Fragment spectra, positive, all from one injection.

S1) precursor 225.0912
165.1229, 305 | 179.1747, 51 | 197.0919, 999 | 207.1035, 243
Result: Composition C15H13O2+; not identified further. A better scan would help confirm this. Much of the strong signal is not assigned to this ion. Retention time: 4.4 min.

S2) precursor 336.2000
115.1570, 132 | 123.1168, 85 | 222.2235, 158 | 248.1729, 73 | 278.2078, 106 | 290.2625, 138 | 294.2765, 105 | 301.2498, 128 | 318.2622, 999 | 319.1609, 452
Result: Tentative composition C15H30NO7+. This ion alone may not settle the call. Retention time: 4.2 min.

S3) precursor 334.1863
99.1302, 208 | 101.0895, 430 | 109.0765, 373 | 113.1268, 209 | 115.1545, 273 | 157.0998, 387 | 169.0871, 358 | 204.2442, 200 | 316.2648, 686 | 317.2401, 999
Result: Tentative composition C15H28NO7+. A better scan would help confirm this. Much of the strong signal is not assigned to this ion. Retention time: 4.3 min.

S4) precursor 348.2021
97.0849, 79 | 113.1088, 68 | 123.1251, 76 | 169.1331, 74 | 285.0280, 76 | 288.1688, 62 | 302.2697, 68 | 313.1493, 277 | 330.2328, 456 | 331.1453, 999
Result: Tentative composition C16H30NO7+. A better scan would help confirm this. Retention time: 4.1 min.

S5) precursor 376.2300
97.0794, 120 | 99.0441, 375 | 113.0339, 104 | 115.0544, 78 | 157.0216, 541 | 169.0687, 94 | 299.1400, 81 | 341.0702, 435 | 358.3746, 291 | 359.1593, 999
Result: By mass alone: 115.0544 C9H7+, 113.0339 C4H5N2O2+. Retention time: 4.3 min.

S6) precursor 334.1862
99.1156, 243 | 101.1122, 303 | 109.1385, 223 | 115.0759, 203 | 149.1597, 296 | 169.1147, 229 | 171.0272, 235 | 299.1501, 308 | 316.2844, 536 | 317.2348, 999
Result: Tentative composition C15H28NO7+. A better scan would help confirm this. Retention time: 3.9 min.

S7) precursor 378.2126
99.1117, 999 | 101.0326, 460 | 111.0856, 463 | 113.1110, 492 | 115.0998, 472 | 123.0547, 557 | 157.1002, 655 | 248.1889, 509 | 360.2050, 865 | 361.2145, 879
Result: Tentative composition C17H32NO8+. A better scan would help confirm this. Retention time: 4.3 min.

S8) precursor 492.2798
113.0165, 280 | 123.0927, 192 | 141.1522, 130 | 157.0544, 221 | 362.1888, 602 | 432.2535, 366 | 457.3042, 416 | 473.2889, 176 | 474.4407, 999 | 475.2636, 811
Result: Tentative composition C23H42NO10+. A better scan would help confirm this. Much of the strong signal is not assigned to this ion. Retention time: 4.0 min.

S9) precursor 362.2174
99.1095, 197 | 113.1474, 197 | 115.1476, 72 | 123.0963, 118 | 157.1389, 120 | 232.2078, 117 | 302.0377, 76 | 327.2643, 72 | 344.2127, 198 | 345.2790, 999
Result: Composition C17H32NO7+; not identified further. A better scan would help confirm this. Much of the strong signal is not assigned to this ion. Retention time: 4.8 min.

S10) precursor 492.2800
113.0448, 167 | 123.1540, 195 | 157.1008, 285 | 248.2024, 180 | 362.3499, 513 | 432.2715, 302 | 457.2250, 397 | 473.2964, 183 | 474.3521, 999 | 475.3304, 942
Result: Composition C23H42NO10+; not identified further. A better scan would help confirm this. Retention time: 4.6 min.

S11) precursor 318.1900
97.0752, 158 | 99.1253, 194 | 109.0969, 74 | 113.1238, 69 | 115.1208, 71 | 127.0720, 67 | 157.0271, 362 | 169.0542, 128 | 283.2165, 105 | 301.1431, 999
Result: Composition C15H28NO6+; not identified further. A better scan would help confirm this. Much of the strong signal is not assigned to this ion. Retention time: 4.7 min.

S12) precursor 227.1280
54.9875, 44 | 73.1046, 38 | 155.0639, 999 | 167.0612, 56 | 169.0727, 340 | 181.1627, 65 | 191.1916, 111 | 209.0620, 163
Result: Composition C12H19O4+; not identified further. A better scan would help confirm this. Much of the strong signal is not assigned to this ion. Retention time: 4.2 min.

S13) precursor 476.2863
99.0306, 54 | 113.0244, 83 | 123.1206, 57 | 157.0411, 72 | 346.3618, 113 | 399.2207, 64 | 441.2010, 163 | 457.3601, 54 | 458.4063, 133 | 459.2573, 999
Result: Tentative composition C23H42NO9+. A better scan would help confirm this. Retention time: 4.7 min.
Fragment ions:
  113.0244 = C5H5O3+
  459.2573 = C23H39O9+ (loss of NH3)

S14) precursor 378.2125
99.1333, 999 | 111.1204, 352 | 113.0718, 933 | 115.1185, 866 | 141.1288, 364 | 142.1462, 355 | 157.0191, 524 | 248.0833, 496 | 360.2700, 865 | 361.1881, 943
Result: Tentative composition C17H32NO8+. A better scan would help confirm this. Much of the strong signal is not assigned to this ion. Retention time: 4.8 min.

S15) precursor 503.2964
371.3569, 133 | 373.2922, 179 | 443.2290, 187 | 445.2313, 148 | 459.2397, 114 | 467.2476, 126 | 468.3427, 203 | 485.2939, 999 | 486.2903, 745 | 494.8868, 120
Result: Tentative composition C27H44NaO7+. Retention time: 4.6 min.

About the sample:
MS platform: LTQ Velos ETD
Study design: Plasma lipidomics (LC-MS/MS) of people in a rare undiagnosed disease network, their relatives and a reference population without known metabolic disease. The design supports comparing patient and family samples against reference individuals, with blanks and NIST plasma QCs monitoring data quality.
Run type: blank
Method: LC-MS/MS lipidomics positive mode
Data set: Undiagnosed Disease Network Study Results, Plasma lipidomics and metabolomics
